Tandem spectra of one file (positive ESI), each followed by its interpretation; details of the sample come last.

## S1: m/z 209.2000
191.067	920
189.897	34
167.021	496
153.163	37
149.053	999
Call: Best ion formula, uncertain: C13H25N2+. A better scan would help confirm this. Much of the strong signal is not assigned to this ion. Elutes at 1600 s.

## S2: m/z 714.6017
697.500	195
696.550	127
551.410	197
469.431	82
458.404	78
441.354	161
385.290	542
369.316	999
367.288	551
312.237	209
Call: Best ion formula, uncertain: C45H80NO5+. Elutes at 1603 s.

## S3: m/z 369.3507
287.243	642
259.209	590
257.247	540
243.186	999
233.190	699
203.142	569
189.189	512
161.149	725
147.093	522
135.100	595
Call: Best ion formula, uncertain: C27H45+. A better scan would help confirm this. Much of the strong signal is not assigned to this ion. Elutes at 1608 s.

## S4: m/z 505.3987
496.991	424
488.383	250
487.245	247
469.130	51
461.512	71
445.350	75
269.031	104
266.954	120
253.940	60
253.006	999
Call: Best ion formula, uncertain: C30H53N2O4+. A better scan would help confirm this. Much of the strong signal is not assigned to this ion. Elutes at 1609 s.

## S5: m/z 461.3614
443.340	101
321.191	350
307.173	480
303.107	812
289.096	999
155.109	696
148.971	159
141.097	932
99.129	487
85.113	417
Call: Best ion formula, uncertain: C29H49O4+. A better scan would help confirm this. Much of the strong signal is not assigned to this ion. Elutes at 1621 s.

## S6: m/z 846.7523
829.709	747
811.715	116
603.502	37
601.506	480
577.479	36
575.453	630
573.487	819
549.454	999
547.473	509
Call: Ion formula C53H100NO6+; adduct and structure open. Likely class: Glycerolipids. Elutes at 1630 s.
Peaks:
547.473: C35H63O4+
573.487: C37H65O4+
575.453: C35H61NO5+•
601.506: C38H67NO4+•
811.715: C53H95O5+ (loss of H2O + NH3)

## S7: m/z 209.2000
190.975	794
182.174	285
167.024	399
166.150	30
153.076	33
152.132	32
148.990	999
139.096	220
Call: Best ion formula, uncertain: C13H25N2+. A better scan would help confirm this. Much of the strong signal is not assigned to this ion. Elutes at 1645 s.

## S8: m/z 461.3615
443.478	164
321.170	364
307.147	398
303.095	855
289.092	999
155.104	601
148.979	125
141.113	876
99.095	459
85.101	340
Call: Ion formula C29H49O4+; adduct and structure open. A better scan would help confirm this. Much of the strong signal is not assigned to this ion. Elutes at 1645 s.

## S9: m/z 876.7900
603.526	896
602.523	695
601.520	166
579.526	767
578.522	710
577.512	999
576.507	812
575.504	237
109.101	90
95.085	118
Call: Ion formula C55H104NO6+; adduct and structure open. The selected precursor is its M+2 isotope peak. Elutes at 1659 s.

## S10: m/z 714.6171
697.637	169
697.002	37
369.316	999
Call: A weak lead: CE 22:6, C49H76O2, [M+NH4]+. Elutes at 1665 s.
Peaks:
369.316: C26H41O+

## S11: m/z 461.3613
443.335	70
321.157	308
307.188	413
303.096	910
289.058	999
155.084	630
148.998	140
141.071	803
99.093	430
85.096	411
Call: Best ion formula, uncertain: C29H49O4+. Another ion of the same compound would help confirm this. Much of the strong signal is not assigned to this ion. Elutes at 1676 s.

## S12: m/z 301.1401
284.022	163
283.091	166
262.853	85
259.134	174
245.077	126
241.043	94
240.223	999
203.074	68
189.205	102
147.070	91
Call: Ion formula C16H22NaO4+; adduct and structure open. Another ion of the same compound would help confirm this. Elutes at 1680 s.

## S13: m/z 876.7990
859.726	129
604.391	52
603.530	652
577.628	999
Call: Ion C55H106NO6+, likely [M+NH4]+ of C55H102O6; structure open. Elutes at 1680 s.
Peaks:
577.628: C40H81O+

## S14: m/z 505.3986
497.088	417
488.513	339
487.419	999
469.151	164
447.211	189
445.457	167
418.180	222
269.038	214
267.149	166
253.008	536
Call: Best ion formula, uncertain: C30H53N2O4+. A better scan would help confirm this. Elutes at 1681 s.

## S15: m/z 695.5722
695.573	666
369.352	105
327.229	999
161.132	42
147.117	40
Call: Likely the lipid CE 20:4 (C47H76O2, [M+Na]+). Elutes at 1684 s.
Peaks:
161.132: C12H17+
327.229: C20H32NaO2+
369.352: C27H45+
695.573: C47H76NaO2+ precursor

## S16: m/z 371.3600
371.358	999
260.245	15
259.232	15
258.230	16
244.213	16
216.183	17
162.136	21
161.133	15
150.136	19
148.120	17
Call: Small ions: 161.133 C12H17+. Elutes at 1686 s.

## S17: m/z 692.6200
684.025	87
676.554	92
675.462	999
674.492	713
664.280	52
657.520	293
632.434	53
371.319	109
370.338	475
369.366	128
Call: Best ion formula, uncertain: C43H82NO5+. A better scan would help confirm this. Much of the strong signal is not assigned to this ion. Elutes at 1687 s.

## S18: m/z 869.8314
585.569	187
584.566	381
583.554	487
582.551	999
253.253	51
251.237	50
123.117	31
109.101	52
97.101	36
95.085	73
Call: Small ions: 109.101 C8H13+, 95.085 C7H11+. Elutes at 1693 s.

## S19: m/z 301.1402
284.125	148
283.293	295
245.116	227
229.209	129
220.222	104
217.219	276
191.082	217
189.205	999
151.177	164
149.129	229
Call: Best ion formula, uncertain: C16H22NaO4+. Another ion of the same compound would help confirm this. Elutes at 1700 s.

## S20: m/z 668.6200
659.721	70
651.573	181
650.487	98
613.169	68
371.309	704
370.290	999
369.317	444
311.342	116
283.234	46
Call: Best ion formula, uncertain: C41H82NO5+. A better scan would help confirm this. Much of the strong signal is not assigned to this ion. Elutes at 1702 s.

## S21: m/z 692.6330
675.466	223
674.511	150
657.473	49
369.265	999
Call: Best ion formula, uncertain: C47H82NO2+. A better scan would help confirm this. Elutes at 1707 s.
Peaks:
369.265: C24H35NO2+•

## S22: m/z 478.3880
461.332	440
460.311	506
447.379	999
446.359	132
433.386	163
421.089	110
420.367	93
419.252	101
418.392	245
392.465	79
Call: Best ion formula, uncertain: C29H52NO4+. A better scan would help confirm this. Much of the strong signal is not assigned to this ion. Elutes at 1724 s.

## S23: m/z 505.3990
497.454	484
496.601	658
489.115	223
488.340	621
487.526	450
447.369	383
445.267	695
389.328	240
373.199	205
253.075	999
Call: Best ion formula, uncertain: C30H53N2O4+. A better scan would help confirm this. Elutes at 1726 s.

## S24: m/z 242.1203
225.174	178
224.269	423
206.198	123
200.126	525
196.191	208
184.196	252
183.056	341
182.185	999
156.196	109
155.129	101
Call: Not annotated. Elutes at 1731 s.

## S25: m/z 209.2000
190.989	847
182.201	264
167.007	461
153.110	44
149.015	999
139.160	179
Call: Best ion formula, uncertain: C13H25N2+. A better scan would help confirm this. Much of the strong signal is not assigned to this ion. Elutes at 1737 s.

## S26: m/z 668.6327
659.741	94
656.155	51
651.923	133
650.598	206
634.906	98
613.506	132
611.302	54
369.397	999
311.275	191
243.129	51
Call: Best ion formula, uncertain: C45H82NO2+. Elutes at 1739 s.
Peaks:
650.598: C45H78O2+•

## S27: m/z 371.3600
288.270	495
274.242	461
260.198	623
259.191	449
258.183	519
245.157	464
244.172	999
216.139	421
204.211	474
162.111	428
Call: Not annotated. Elutes at 1741 s.

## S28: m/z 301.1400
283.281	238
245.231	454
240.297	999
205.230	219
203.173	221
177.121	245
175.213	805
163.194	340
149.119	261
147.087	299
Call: Ion formula C16H22NaO4+; adduct and structure open. Another ion of the same compound would help confirm this. Elutes at 1741 s.

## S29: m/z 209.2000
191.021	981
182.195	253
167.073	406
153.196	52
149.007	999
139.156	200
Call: Best ion formula, uncertain: C13H25N2+. A better scan would help confirm this. Much of the strong signal is not assigned to this ion. Elutes at 1773 s.

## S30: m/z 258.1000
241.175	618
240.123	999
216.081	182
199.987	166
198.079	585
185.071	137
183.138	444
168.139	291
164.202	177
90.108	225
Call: Neutral losses: C2H4O2 to 198.079. Elutes at 1774 s.

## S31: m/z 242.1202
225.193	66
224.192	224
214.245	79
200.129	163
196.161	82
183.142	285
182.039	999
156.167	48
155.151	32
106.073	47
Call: Best ion formula, uncertain: C12H20NO2S+. A better scan would help confirm this. Elutes at 1787 s.
Peaks:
182.039: C9H10O2S+•

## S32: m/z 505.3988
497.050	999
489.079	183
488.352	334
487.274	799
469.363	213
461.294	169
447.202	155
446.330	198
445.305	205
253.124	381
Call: Best ion formula, uncertain: C30H53N2O4+. A better scan would help confirm this. Elutes at 1796 s.

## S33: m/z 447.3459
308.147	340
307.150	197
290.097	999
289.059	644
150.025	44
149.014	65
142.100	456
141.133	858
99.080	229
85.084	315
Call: Best ion formula, uncertain: C28H47O4+. Much of the strong signal is not assigned to this ion. Elutes at 1864 s.

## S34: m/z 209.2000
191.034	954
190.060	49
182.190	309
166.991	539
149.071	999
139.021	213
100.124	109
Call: Neutral losses: HCN to 182.190. Elutes at 1912 s.

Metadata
Instrument: LTQ Velos ETD
Preparation in this study: Modified Folch (MPLEx) extraction of 200 µL CSF; lipids reconstituted in methanol, CSH C18 UPLC, Velos-ETD Orbitrap, positive mode, HCD and CID fragmentation.
Run type: pooled QC
Method: lipidomics LC-MS/MS positive mode
Project: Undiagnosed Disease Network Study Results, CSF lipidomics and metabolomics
